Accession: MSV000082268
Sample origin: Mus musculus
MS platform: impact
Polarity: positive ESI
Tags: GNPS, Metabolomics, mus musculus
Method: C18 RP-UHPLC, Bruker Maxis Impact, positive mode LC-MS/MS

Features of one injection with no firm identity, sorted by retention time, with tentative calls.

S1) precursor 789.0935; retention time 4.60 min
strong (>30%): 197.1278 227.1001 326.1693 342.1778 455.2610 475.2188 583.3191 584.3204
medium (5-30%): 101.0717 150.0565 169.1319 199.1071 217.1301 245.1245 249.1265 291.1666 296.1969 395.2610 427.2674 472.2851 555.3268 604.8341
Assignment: Small ions: 101.0717 C4H9N2O+.

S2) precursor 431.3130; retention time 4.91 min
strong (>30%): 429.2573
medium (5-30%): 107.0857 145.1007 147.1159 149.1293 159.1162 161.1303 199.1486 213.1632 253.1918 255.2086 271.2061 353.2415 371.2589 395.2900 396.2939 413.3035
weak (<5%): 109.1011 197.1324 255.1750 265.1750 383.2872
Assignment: Best ion formula, uncertain: C27H43O4+. A better scan would help confirm this. Much of the strong signal is not assigned to this ion.

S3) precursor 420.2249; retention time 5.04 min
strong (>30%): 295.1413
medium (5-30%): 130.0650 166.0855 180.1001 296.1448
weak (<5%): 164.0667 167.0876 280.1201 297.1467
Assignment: Best ion formula, uncertain: C25H30N3O3+. (p = 0.61).
Peaks: 295.1413: C18H19N2O2+; 180.1001: C10H14NO2+; 166.0855: C9H12NO2+; 130.0650: C9H8N+

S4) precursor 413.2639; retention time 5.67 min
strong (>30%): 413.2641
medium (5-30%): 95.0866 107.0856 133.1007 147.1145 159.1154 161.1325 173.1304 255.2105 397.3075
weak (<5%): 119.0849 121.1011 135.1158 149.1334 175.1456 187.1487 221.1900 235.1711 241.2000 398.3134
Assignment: Ion formula C24H38NaO4+; adduct and structure open. A better scan would help confirm this. (p = 0.93).
Peaks: 413.2641: precursor; 255.2105: C19H27+; 221.1900: C15H25O+; 187.1487: C14H19+; 161.1325: C12H17+; 159.1154: C12H15+; 135.1158: C10H15+; 133.1007: C10H13+; 121.1011: C9H13+; 119.0849: C9H11+; 107.0856: C8H11+

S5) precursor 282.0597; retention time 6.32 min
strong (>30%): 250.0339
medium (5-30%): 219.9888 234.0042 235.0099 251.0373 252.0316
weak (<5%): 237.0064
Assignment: Mass differences fit CH4O to 250.0339. Ranked ion formulas (unconfirmed): C12H12NO7+ (score 0.78, explains 60%); C13H16NO2S2+ (score 0.19, explains 69%). Top candidate: [M+H]+ of C12H11NO7.

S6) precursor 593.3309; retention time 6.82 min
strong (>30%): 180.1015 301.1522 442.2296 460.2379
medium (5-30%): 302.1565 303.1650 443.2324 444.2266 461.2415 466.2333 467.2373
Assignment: Ion C33H45N4O6+, likely [M+H]+ of C33H44N4O6; structure open. Class: Tetrapyrroles and derivatives. (p = 0.86).
Peaks: 467.2373: C28H35O6+; 460.2379: C31H30N3O+; 444.2266: C27H30N3O3+; 442.2296: C24H32N3O5+; 303.1650: C12H23N4O5+; 301.1522: C17H21N2O3+; 180.1015: C10H14NO2+
Structure candidates for C33H44N4O6 [M+H]+, most likely first: Urobilinogen, CCC1=C(C)C(Cc2[nH]c(Cc3[nH]c(CC4NC(=O)C(C)=C4CC)c(C)c3CCC(=O)O)c(CCC(=O)O)c2C)NC1=O, p=0.46; CCC1=C(C)C(Cc2[nH]c(Cc3[nH]c(C=C4NC(O)C(C)C4CC)c(C)c3CCC(=O)O)c(CCC(=O)O)c2C)=NC1=O, p=0.04; CCC1=C(C)C(Cc2[nH]c(Cc3[nH]c(CC4NC(=O)C(C)C4CC)c(C)c3CCC(=O)O)c(CCC(=O)O)c2C)=NC1=O, p=0.04; C=CC1=C(C)C(Cc2[nH]c(Cc3[nH]c(CC4NC(=O)C(C)C4CC)c(C)c3CCC(=O)O)c(CCC(=O)O)c2C)NC1=O, p=0.03; CCC1=C(C)C(Cc2[nH]c(Cc3[nH]c(C=C4NC(=O)C(C)C4CC)c(C)c3CCC(O)O)c(CCC(=O)O)c2C)=NC1=O, p=0.03; something else, p=0.40
